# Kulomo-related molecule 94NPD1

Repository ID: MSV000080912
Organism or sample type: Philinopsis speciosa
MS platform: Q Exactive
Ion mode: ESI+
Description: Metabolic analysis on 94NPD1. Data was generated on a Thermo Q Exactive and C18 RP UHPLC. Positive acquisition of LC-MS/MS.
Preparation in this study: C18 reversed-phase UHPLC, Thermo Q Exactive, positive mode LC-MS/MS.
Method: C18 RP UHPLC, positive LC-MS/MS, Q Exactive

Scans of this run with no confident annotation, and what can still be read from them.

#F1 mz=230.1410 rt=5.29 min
57.070:5 = C4H9+ (loss of C8H7N5)
62.061:3
76.001:2
124.087:3 = C6H10N3+ (loss of C6H6N2)
148.087:12 = C8H10N3+ (loss of C4H6N2)
189.114:9 = C10H13N4+ (loss of C2H3N)
190.098:2
230.140:100 = C12H16N5+ precursor
Interpretation: Best ion formula, uncertain: C12H16N5+. (p = 0.66)

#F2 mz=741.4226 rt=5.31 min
59.050:5 = C3H7O+
85.910:3
86.096:17 = C5H12N+
87.044:5 = C4H7O2+
164.850:4
277.890:4
485.304:7
614.322:21
615.320:6
741.419:100 = C38H62KN4O8+ precursor
Interpretation: Likely formula C38H62N4O8 ([M+K]+, ion C38H62KN4O8+). Another ion of the same compound would help confirm this. (p = 0.79)

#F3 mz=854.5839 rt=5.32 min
57.070:13 = C4H9+
71.086:31 = C5H11+
85.101:14 = C6H13+
87.044:28 = C4H7O2+
89.060:100 = C4H9O2+
117.091:4
121.065:6 = C8H9O+
131.070:6 = C6H11O3+
133.086:62 = C6H13O3+
135.080:4 = C9H11O+
147.081:7 = C10H11O+
149.096:4
165.091:5 = C10H13O2+
177.112:18 = C8H17O4+
247.205:16 = C17H27O+
291.230:21 = C19H31O2+
292.235:4
447.352:4
Interpretation: Tentatively CCCCCCCCCc1ccc(OCCOCCOCCOCCOCCOCCOCCOCCOCCOCCOCCOCCOCCOCCO)cc1 or a related isomer (C43H80O15, [M+NH4]+). Class: Phenol ethers. (p = 0.52).
Ranked candidates for C43H80O15 [M+NH4]+: CCCCCCCCCc1ccc(OCCOCCOCCOCCOCCOCCOCCOCCOCCOCCOCCOCCOCCOCCO)cc1, p=33%; CCC(C)CCC(CC)c1ccc(OCCOCCOCCOCCOCCOCCOCCOCCOCCOCCOCCOCCOCCOCCO)cc1, p=6%; CCCCCCC(C)(C)c1ccc(OCCOCCOCCOCCOCCOCCOCCOCCOCCOCCOCCOCCOCCOCCO)cc1, p=4%; something else, p=57%

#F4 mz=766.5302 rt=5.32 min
57.070:14 = C4H9+
71.086:33 = C5H11+
85.101:18 = C6H13+
86.097:6
87.044:27 = C4H7O2+
89.060:100 = C4H9O2+
90.063:5
121.065:10 = C8H9O+
131.071:10 = C6H11O3+
133.086:61 = C6H13O3+
147.081:11 = C10H11O+
149.096:5 = C10H13O+
165.091:6 = C10H13O2+
177.112:15 = C8H17O4+
247.206:18 = C17H27O+
291.231:18 = C19H31O2+
292.237:4
447.348:8
Interpretation: Tentatively CCCCCCCCCc1ccc(OCCOCCOCCOCCOCCOCCOCCOCCOCCOCCOCCOCCO)cc1 or a related isomer (C39H72O13, [M+NH4]+). (p = 0.52).
Ranked candidates for C39H72O13 [M+NH4]+: CCCCCCCCCc1ccc(OCCOCCOCCOCCOCCOCCOCCOCCOCCOCCOCCOCCO)cc1, p=33%; CCCCCCC(C)(C)c1ccc(OCCOCCOCCOCCOCCOCCOCCOCCOCCOCCOCCOCCO)cc1, p=4%; something else, p=63%

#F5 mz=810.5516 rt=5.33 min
57.070:11 = C4H9+
71.086:33 = C5H11+
85.101:19 = C6H13+
87.044:31 = C4H7O2+
89.060:100 = C4H9O2+
117.091:3
121.065:8 = C8H9O+
131.070:8 = C6H11O3+
133.086:67 = C6H13O3+
147.081:10 = C10H11O+
149.096:7 = C10H13O+
175.096:7 = C8H15O4+
177.113:15 = C8H17O4+
247.206:16 = C17H27O+
248.208:3
291.232:19 = C19H31O2+
292.233:3
447.346:7
Interpretation: Tentatively CCCCCCCCCc1ccc(OCCOCCOCCOCCOCCOCCOCCOCCOCCOCCOCCOCCOCCO)cc1 or a related isomer (C41H76O14, [M+NH4]+). (p = 0.52).
Ranked candidates for C41H76O14 [M+NH4]+: CCCCCCCCCc1ccc(OCCOCCOCCOCCOCCOCCOCCOCCOCCOCCOCCOCCOCCO)cc1, p=23%; CCCCCCC(C)(C)c1ccc(OCCOCCOCCOCCOCCOCCOCCOCCOCCOCCOCCOCCOCCO)cc1, p=5%; CCC(C)CCC(CC)c1ccc(OCCOCCOCCOCCOCCOCCOCCOCCOCCOCCOCCOCCOCCO)cc1, p=5%; CCCCCC(C)(CC)c1ccc(OCCOCCOCCOCCOCCOCCOCCOCCOCCOCCOCCOCCOCCO)cc1, p=3%; something else, p=64%

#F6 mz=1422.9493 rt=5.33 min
70.065:25 = C4H8N+
86.097:100 = C5H12N+
170.118:7 = C9H16NO2+
180.102:14 = C10H14NO2+
194.118:9 = C11H16NO2+
198.113:10 = C10H16NO3+
212.128:6 = C11H18NO3+
214.144:12 = C11H20NO3+
220.170:5 = C14H22NO+
228.160:8 = C12H22NO3+
283.201:12
297.217:6
311.196:5
325.212:12
438.297:6
456.307:6
703.465:14
704.468:6
Interpretation: Tentatively C#CCCCC1OC(=O)C(C(C)CC)N(C)C(=O)C2CCCN2C(=O)C(C(C)C)OC(=O)C(C(C)CC)N(C)C(=O)C(C(C)C)NC(=O)C1C or a related isomer (C38H62N4O8, [2M+NH4]+). Class: Peptidomimetics. Another ion of the same compound would help confirm this. (p = 0.50)

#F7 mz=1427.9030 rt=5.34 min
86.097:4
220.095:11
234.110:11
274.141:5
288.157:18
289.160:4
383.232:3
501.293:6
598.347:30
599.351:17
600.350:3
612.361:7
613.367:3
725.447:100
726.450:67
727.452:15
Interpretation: Ion formula C76H124N8NaO16+; adduct and structure open. Another ion of the same compound would help confirm this. Some main peaks are unassigned, so the spectrum may be mixed.

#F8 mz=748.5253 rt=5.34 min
70.065:25 = C4H8N+
86.097:100 = C5H12N+
87.100:5
170.118:6 = C9H16NO2+
180.102:12 = C10H14NO2+
194.118:8 = C11H16NO2+
198.113:8 = C10H16NO3+
212.128:6 = C11H18NO3+
214.144:10 = C11H20NO3+
220.170:5 = C14H22NO+
228.160:8 = C12H22NO3+
283.201:11 = C15H27N2O3+
297.217:5
311.197:5 = C16H27N2O4+
325.212:10
438.296:5
456.308:7
703.464:7 = C38H63N4O8+ (loss of C2H7N)
Interpretation: Likely formula C40H66N4O8 ([M+NH4]+, ion C40H70N5O8+). (p = 0.71)

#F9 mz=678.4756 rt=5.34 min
57.070:14 = C4H9+
71.086:31 = C5H11+
85.101:23 = C6H13+
86.097:7
87.044:20 = C4H7O2+
89.060:100 = C4H9O2+
90.063:5
121.065:16 = C8H9O+
131.070:9 = C6H11O3+
133.086:64 = C6H13O3+
147.081:9 = C10H11O+
149.096:5 = C10H13O+
165.091:10 = C10H13O2+
177.112:17 = C8H17O4+
247.206:18 = C17H27O+
291.232:23 = C19H31O2+
292.234:6
447.348:7
Interpretation: Tentatively CC(C)CCCCCCc1ccc(OCCOCCOCCOCCOCCOCCOCCOCCOCCOCCO)cc1 or a related isomer (C35H64O11, [M+NH4]+). Class: Phenol ethers. (p = 0.52).
Ranked candidates for C35H64O11 [M+NH4]+: CCCCCCCCCc1ccc(OCCOCCOCCOCCOCCOCCOCCOCCOCCOCCO)cc1, p=29%; CCCCCCC(C)(C)c1ccc(OCCOCCOCCOCCOCCOCCOCCOCCOCCOCCO)cc1, p=14%; CC(C)C(C)CC(C)(C)c1ccc(OCCOCCOCCOCCOCCOCCOCCOCCOCCOCCO)cc1, p=6%; CC(C)CCCCCCc1ccc(OCCOCCOCCOCCOCCOCCOCCOCCOCCOCCO)cc1, p=3%; something else, p=48%

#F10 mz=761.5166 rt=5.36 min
59.061:47 = C2H7N2+
70.066:25 = C4H8N+
86.097:100 = C5H12N+
180.102:10 = C10H14NO2+
184.133:4
194.118:12 = C11H16NO2+
198.112:4
212.129:3
214.144:10 = C11H20NO3+
228.160:8 = C12H22NO3+
283.201:9 = C15H27N2O3+
297.218:8 = C16H29N2O3+
325.212:10
438.296:3
456.308:8
703.468:7 = C38H63N4O8+ (loss of C2H6N2)
704.462:6 = C37H62N5O8+ (loss of C3H7N)
Interpretation: Best ion formula, uncertain: C40H69N6O8+. Another ion of the same compound would help confirm this. (p = 0.77)

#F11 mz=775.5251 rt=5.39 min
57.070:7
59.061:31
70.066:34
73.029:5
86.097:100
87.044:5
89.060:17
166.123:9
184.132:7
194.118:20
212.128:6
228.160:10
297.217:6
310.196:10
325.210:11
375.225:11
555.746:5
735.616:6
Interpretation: Low-mass fragments fit 89.060 C4H9O2+, 86.097 C5H12N+, 73.029 C3H5O2+, 70.066 C4H8N+, 59.061 C2H7N2+, 57.070 C4H9+. Often a marker: 89.060 (polyethylene glycol unit), 86.097 (leucine or isoleucine immonium), 70.066 (proline immonium); isomers are possible.

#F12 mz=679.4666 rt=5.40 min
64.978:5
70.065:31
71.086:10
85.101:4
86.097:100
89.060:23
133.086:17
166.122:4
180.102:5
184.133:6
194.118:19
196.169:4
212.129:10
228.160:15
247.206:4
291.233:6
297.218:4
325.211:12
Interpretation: Low-mass fragments fit 89.060 C4H9O2+, 86.097 C5H12N+, 71.086 C5H11+, 70.065 C4H8N+. Often a marker: 89.060 (polyethylene glycol unit), 86.097 (leucine or isoleucine immonium), 70.065 (proline immonium); isomers are possible.

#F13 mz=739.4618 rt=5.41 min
70.065:5 = C4H8N+
86.097:15 = C5H12N+
138.053:5 = C5H9NNaO2+
154.084:8
175.073:5
234.110:79
235.114:12
252.121:6
288.157:100
289.160:17
383.232:8
401.243:7
515.307:15
612.362:62
613.365:29
739.462:94 = C39H64N4NaO8+ precursor
Interpretation: Tentatively Veraguamide E, C#CCCCC1OC(=O)C(C(C)C)N(C)C(=O)C2CCCN2C(=O)C(C(C)CC)OC(=O)C(C(C)CC)N(C)C(=O)C(C(C)CC)NC(=O)C1C or a related isomer (C39H64N4O8, [M+Na]+). Class: Peptidomimetics. (p = 0.52)

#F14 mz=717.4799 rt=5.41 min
69.070:3
70.066:27 = C4H8N+
79.055:3
86.097:100 = C5H12N+
87.100:5
100.112:3
166.123:6 = C10H16NO+
184.133:9 = C10H18NO2+
194.118:20 = C11H16NO2+
212.128:12 = C11H18NO3+
220.170:6 = C14H22NO+
228.160:19 = C12H22NO3+
238.180:3
297.217:13
325.212:7 = C17H29N2O4+
339.228:8 = C18H31N2O4+
452.312:6
470.323:5
Interpretation: Tentatively C#CCCCC1OC(=O)C(C(C)CC)N(C)C(=O)C2CCCN2C(=O)C(C(C)CC)OC(=O)C(C(C)CC)N(C)C(=O)C(C(C)C)NC(=O)C1C or a related isomer (C39H64N4O8, [M+H]+). Class: Peptidomimetics. (p = 0.51)

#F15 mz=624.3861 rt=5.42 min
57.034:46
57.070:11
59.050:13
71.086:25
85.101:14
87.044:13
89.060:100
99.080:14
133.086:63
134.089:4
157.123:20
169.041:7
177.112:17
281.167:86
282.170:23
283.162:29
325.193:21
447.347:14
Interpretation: Low-mass fragments fit 89.060 C4H9O2+, 87.044 C4H7O2+, 85.101 C6H13+, 71.086 C5H11+, 59.050 C3H7O+, 57.070 C4H9+, 57.034 C3H5O+. Often a marker: 89.060 (polyethylene glycol unit); isomers are possible. Ranked ion formulas (unconfirmed): C32H54N3O9+ (98% of fragment height).

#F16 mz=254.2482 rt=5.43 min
57.071:57 = C4H9+ (loss of C12H23NO)
69.070:64 = C5H9+ (loss of C11H23NO)
71.086:23 = C5H11+ (loss of C11H21NO)
81.070:29 = C6H9+ (loss of C10H23NO)
83.086:66 = C6H11+ (loss of C10H21NO)
85.101:20 = C6H13+ (loss of C10H19NO)
95.086:45 = C7H11+ (loss of C9H21NO)
97.101:52 = C7H13+ (loss of C9H19NO)
109.101:33 = C8H13+ (loss of C8H19NO)
111.117:19 = C8H15+ (loss of C8H17NO)
121.101:23 = C9H13+ (loss of C7H19NO)
123.117:23 = C9H15+ (loss of C7H17NO)
135.116:33 = C10H15+ (loss of C6H17NO)
149.133:21
209.096:21
219.211:46 = C16H27+ (loss of H2O + NH3)
237.221:28 = C16H29O+ (loss of NH3)
254.248:100 = C16H32NO+ precursor
Interpretation: Likely formula C16H31NO ([M+H]+, ion C16H32NO+). Class: Fatty Acyls. (p = 0.74)

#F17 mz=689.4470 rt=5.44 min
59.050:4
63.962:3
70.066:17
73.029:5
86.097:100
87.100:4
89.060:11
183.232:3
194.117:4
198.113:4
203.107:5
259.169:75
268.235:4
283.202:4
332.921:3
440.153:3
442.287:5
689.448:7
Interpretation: Low-mass fragments fit 89.060 C4H9O2+, 86.097 C5H12N+, 70.066 C4H8N+. Often a marker: 86.097 (leucine or isoleucine immonium), 70.066 (proline immonium); isomers are possible.

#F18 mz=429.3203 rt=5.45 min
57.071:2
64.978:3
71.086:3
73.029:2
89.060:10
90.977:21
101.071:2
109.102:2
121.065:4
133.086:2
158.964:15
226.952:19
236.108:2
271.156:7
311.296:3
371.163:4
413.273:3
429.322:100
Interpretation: Ion formula C22H46NaO6+; adduct and structure open. Another ion of the same compound would help confirm this.

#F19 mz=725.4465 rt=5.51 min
57.034:24 = C3H5O+
59.050:13 = C3H7O+
71.086:11 = C5H11+
86.097:11 = C5H12N+
87.044:8 = C4H7O2+
103.039:100 = C4H7O3+
157.123:9 = C9H17O2+
220.095:25
234.110:28
274.142:10
281.166:42
288.157:49
289.160:7
501.296:11
598.347:48
599.352:21
612.366:11
725.447:85 = C38H62N4NaO8+ precursor
Interpretation: Likely formula C38H62N4O8 ([M+Na]+, ion C38H62N4NaO8+). This scan alone may not settle the call. (p = 0.82)

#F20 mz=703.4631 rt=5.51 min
70.066:26 = C4H8N+
86.097:100 = C5H12N+
87.100:6
170.118:6 = C9H16NO2+
180.102:9 = C10H14NO2+
184.133:5 = C10H18NO2+
194.118:9 = C11H16NO2+
198.112:8 = C10H16NO3+
212.128:5 = C11H18NO3+
214.144:10 = C11H20NO3+
220.170:4 = C14H22NO+
228.159:8 = C12H22NO3+
283.202:9 = C15H27N2O3+
297.216:5
311.196:4
325.212:9 = C17H29N2O4+
438.297:5
456.307:5
Interpretation: Tentatively C#CCCCC1OC(=O)C(C(C)CC)N(C)C(=O)C2CCCN2C(=O)C(C(C)C)OC(=O)C(C(C)CC)N(C)C(=O)C(C(C)C)NC(=O)C1C or a related isomer (C38H62N4O8, [M+H]+). Class: Peptidomimetics. (p = 0.51)

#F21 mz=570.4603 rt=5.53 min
57.071:16 = C4H9+
59.050:10 = C3H7O+
71.086:21 = C5H11+
73.029:3
73.065:4
83.086:3
85.101:13 = C6H13+
87.044:12 = C4H7O2+
89.060:100 = C4H9O2+
117.091:8 = C6H13O2+
133.086:56 = C6H13O3+
177.112:13 = C8H17O4+
371.228:10 = C16H35O9+ (loss of C13H29N)
447.347:4
Interpretation: Tentatively CCCCCCCCCCCCCOCCOCCOCCOCCOCCOCCOCCOCCO or a related isomer (C29H60O9, [M+NH4]+). Class: Organooxygen compounds. (p = 0.53).
Ranked candidates for C29H60O9 [M+NH4]+: CCCCCCCCCCCCCOCCOCCOCCOCCOCCOCCOCCOCCO, p=53%; CC(C)CCCCCCCCCCOCCOCCOCCOCCOCCOCCOCCOCCO, p=5%; CCCCCCCCCCCC(C)OCCOCCOCCOCCOCCOCCOCCOCCO, p=4%; something else, p=38%

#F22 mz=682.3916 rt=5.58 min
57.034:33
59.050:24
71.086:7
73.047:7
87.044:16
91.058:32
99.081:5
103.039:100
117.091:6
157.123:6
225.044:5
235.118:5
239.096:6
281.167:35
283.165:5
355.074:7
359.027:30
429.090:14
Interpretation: Low-mass fragments fit 103.039 C4H7O3+, 87.044 C4H7O2+, 71.086 C5H11+, 59.050 C3H7O+, 57.034 C3H5O+.

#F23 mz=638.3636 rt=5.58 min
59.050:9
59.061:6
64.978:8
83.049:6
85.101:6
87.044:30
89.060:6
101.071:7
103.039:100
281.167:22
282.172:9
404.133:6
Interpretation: Low-mass fragments fit 103.039 C4H7O3+, 101.071 C4H9N2O+, 89.060 C4H9O2+, 87.044 C4H7O2+, 85.101 C6H13+, 59.061 C2H7N2+, 59.050 C3H7O+.

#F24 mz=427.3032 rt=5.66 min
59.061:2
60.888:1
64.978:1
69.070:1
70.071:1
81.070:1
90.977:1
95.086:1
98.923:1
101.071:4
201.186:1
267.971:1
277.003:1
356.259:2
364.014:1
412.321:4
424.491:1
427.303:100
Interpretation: Ion formula C22H44NaO6+; adduct and structure open. Another ion of the same compound would help confirm this.

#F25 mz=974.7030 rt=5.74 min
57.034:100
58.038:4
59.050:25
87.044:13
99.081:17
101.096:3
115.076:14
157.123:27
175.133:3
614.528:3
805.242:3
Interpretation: Low-mass fragments fit 87.044 C4H7O2+, 59.050 C3H7O+, 57.034 C3H5O+.
